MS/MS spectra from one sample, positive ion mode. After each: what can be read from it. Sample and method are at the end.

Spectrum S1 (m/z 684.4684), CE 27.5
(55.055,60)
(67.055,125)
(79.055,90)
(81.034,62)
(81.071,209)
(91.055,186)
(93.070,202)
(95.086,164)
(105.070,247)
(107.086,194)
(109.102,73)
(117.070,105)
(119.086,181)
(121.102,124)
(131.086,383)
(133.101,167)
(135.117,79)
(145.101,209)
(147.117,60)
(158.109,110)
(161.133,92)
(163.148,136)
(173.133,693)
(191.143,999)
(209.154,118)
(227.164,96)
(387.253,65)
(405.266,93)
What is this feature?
Ranked ion formulas (unconfirmed): C37H66NO10+ (score 0.80, explains 93%). Under C37H66NO10+: peaks explained: 227.164 C13H23O3+, 209.154 C13H21O2+, 191.143 C13H19O+, 173.133 C13H17+, 163.148 C12H19+, 161.133 C12H17+, 147.117 C11H15+, 145.101 C11H13+, 135.117 C10H15+, 133.101 C10H13+, 131.086 C10H11+, 121.102 C9H13+, 119.086 C9H11+, 117.070 C9H9+, 109.102 C8H13+, 107.086 C8H11+, 105.070 C8H9+, 95.086 C7H11+, 93.070 C7H9+, 91.055 C7H7+, 81.071 C6H9+, 81.034 C5H5O+, 79.055 C6H7+, 67.055 C5H7+, 55.055 C4H7+.

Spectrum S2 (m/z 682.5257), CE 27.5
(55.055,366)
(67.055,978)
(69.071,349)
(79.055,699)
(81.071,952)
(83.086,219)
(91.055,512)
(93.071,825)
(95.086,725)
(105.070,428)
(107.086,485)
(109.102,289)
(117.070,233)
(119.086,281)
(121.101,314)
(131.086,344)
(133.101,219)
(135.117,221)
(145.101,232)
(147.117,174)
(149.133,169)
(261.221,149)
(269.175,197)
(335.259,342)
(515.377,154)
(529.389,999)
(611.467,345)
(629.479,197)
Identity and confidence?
By mass alone: 149.133 C11H17+, 147.117 C11H15+, 145.101 C11H13+, 135.117 C10H15+, 133.101 C10H13+, 131.086 C10H11+, 121.101 C9H13+, 119.086 C9H11+, 117.070 C9H9+, 109.102 C8H13+, 107.086 C8H11+, 105.070 C8H9+, 95.086 C7H11+, 93.071 C7H9+, 91.055 C7H7+, 83.086 C6H11+, 81.071 C6H9+. Often a marker: 91.055 (benzyl or tropylium); isomers are possible.

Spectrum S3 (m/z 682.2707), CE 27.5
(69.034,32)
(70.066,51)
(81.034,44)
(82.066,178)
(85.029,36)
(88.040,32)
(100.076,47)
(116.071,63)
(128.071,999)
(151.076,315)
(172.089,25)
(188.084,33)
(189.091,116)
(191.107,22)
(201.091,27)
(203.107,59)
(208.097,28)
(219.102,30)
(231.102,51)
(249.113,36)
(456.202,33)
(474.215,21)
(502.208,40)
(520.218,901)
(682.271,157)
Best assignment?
Neutral losses: C6H10O5 to 520.218. Ranked ion formulas (unconfirmed): C32H44NO15+ (score 0.73, explains 94%). Under C32H44NO15+: fragment formulas: 520.218 C26H34NO10+, 502.208 C26H32NO9+, 231.102 C14H15O3+, 203.107 C13H15O2+, 189.091 C12H13O2+, 151.076 C9H11O2+, 81.034 C5H5O+.

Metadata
Species named by the depositors: Zanthoxylum armatum
Mass spectrometer: Q Exactive
Title: Reference metabolome of Zanthoxylum armatum, several tissues, redundant spectra removed
